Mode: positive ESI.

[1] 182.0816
80.050 <8> (C5H6N+)
87.044 <8> (C4H7O2+)
91.054 <31> (C7H7+)
94.065 <19> (C6H8N+)
95.049 <10> (C6H7O+)
95.060 <24>
96.044 <14> (C5H6NO+)
112.087 <10>
113.964 <10>
119.049 <31> (C8H7O+)
122.060 <10> (C7H8NO+)
123.044 <39> (C7H7O2+)
126.067 <11>
136.076 <100> (C8H10NO+)
136.087 <13>
147.044 <11> (C9H7O2+)
154.086 <11> (C8H12NO2+)
154.098 <14>
164.071 <13> (C9H10NO2+)
164.107 <8>
165.055 <33> (C9H9O3+)
182.079 <42>
What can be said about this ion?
C9H12NO3+; most likely C9H11NO3 as [M+H]+. No structure assigned. This scan alone may not settle the call. It comes off at 80 s.
Ranked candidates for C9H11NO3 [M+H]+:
- Tyrosine, NC(Cc1ccc(O)cc1)C(=O)O, p=0.25
- o-Tyrosine, NC(Cc1ccccc1O)C(=O)O, p=0.05
- 2-amino-3-(3-oxocyclohexa-1,5-dien-1-yl)propanoic acid, NC(CC1=CC(=O)CC=C1)C(=O)O, p=0.05
- 1-[(1E)-buta-1,3-dienyl]-5-oxopyrrolidine-2-carboxylic acid, C=CC=CN1C(=O)CCC1C(=O)O, p=0.03
- something else, p=0.62

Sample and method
Organism: Mus musculus
Mass spectrometer: Q Exactive
Material: feces
Method: Q Exactive
Strain: C57BL/6J
Title: Hyperglycemic Gut Antibiotic Resilience
Tags: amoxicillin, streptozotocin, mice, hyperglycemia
